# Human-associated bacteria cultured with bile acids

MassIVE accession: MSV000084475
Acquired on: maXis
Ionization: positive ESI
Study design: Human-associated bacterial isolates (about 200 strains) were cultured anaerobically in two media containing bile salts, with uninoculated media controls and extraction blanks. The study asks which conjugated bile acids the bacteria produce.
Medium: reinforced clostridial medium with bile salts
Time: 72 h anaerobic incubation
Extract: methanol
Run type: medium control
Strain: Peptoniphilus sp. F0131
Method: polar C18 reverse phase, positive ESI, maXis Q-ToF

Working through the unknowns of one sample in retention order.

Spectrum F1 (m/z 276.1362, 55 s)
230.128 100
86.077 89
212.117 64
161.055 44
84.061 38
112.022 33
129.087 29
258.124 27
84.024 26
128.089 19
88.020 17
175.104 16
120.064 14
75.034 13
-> Not annotated.

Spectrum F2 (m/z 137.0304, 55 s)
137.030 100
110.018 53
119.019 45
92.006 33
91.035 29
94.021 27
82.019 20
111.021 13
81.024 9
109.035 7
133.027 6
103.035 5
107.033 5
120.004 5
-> Losses from the precursor: H2O to 119.019, CO to 109.035.

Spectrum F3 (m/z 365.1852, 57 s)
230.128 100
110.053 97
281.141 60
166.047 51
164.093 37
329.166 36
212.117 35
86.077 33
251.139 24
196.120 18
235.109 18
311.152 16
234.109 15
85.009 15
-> Losses from the precursor: 3 H2O to 311.152.

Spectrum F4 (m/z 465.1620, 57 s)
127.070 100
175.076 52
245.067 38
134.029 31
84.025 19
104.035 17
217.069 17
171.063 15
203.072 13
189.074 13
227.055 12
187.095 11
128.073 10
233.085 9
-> Best ion formula, uncertain: C17H29N4O9S+. A better scan would help confirm this.
Ranked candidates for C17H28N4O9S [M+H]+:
  CSCCC(NC(=O)C(C)N)C(=O)NC(CCC(=O)O)C(=O)NC(CC(=O)O)C(=O)O (in silico) 12%
  not listed 88%

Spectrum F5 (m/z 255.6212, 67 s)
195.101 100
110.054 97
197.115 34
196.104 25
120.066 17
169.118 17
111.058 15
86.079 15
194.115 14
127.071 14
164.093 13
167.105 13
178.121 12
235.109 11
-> No confident match or formula.

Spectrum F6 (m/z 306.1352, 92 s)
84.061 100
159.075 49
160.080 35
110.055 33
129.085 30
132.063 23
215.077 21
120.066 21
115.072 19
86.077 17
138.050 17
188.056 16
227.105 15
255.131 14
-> Low-mass fragments fit 120.066 C4H10NO3+.

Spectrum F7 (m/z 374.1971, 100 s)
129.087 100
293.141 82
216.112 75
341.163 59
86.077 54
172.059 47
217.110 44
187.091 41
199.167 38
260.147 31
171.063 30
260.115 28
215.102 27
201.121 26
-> Best ion formula, uncertain: C21H28NO5+. Some main peaks are unassigned, so the spectrum may be mixed.

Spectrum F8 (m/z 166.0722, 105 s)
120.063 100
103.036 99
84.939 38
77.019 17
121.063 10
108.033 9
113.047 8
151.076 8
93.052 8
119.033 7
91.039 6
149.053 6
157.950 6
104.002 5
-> Low-mass fragments fit 91.039 C3H7O3+.

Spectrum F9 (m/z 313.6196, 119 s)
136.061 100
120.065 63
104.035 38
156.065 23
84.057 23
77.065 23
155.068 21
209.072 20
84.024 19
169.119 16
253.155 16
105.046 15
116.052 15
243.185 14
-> Low-mass fragments fit 104.035 C3H6NO3+.

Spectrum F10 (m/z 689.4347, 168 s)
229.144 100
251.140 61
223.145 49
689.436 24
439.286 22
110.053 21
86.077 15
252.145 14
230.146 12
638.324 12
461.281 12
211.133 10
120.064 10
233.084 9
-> Ion C34H57N8O7+, likely [M+H]+ of C34H56N8O7; structure open. A better scan would help confirm this.
Ranked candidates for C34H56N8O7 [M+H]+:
  CC(C)CC(NC(=O)C1CCCN1C(=O)C(CC(C)C)NC(=O)C1CCCN1C(=O)C(CC(C)C)NC(=O)C(N)Cc1cnc[nH]1)C(=O)O 22%
  not listed 78%

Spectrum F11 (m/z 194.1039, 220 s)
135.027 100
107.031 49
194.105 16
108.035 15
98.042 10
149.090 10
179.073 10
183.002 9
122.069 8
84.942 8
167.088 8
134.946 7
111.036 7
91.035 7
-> Best ion formula, uncertain: C8H12N5O+. A better scan would help confirm this. Some main peaks are unassigned, so the spectrum may be mixed.

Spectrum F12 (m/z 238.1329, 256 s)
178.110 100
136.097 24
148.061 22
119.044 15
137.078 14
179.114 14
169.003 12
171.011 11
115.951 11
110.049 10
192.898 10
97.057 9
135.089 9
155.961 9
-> No confident match or formula.

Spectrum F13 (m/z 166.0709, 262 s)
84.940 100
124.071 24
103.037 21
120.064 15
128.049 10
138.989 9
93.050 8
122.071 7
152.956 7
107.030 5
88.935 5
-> Low-mass fragments fit 122.071 C6H8N3+.

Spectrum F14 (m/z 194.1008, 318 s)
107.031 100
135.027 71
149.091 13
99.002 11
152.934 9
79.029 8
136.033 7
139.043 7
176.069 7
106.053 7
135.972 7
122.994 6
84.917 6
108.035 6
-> Losses from the precursor: C3H9N to 135.027. Low-mass fragments fit 149.091 C5H13N2O3+.

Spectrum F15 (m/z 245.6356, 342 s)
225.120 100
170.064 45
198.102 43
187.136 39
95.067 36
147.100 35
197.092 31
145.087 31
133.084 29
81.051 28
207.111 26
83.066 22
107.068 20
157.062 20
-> Not annotated.

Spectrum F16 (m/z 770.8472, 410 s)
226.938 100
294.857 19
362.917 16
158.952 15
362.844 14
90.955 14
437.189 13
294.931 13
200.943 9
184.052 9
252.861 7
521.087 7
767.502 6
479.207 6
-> Likely salt cluster ion: C11H7O18F6Na10+. A better scan would help confirm this.

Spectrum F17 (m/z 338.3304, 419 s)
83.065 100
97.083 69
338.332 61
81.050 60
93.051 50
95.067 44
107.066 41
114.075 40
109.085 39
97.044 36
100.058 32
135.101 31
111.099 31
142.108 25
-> Low-mass fragments fit 135.101 C6H15O3+.
